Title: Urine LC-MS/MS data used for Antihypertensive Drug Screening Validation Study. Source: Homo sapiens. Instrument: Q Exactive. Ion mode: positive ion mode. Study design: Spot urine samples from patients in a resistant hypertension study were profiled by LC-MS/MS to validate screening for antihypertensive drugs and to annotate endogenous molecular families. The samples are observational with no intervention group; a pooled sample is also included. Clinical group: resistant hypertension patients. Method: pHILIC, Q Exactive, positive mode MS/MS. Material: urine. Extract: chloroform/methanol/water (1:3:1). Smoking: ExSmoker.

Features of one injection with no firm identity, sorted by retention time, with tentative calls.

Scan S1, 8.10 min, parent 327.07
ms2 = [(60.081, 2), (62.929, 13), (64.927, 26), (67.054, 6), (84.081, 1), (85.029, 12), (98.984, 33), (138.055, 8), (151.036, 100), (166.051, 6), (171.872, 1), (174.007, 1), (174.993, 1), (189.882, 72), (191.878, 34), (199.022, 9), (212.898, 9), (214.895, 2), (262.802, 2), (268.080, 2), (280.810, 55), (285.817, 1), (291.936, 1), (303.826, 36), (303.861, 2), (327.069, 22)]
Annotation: Reads as inorganic or metal-containing ion. Confidence 0.80.

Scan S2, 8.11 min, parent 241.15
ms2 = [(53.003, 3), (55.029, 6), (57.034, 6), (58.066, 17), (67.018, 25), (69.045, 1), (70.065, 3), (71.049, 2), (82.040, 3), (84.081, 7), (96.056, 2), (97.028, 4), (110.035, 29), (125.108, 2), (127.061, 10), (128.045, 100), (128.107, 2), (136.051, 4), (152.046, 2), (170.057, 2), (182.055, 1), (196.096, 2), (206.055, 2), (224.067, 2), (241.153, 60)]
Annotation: By mass alone: 84.081 C5H10N+, 58.066 C3H8N+, 55.029 C2H3N2+.

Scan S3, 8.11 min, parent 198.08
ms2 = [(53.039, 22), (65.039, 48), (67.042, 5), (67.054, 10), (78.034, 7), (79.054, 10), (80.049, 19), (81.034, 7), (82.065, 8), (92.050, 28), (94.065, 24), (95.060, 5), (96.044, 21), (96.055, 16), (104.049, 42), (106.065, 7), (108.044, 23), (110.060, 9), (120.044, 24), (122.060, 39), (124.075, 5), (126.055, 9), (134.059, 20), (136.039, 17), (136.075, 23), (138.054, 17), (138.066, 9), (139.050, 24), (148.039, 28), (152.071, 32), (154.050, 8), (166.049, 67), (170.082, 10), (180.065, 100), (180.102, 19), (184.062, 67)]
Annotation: By mass alone: 104.049 C7H6N+, 92.050 C6H6N+, 65.039 C5H5+.
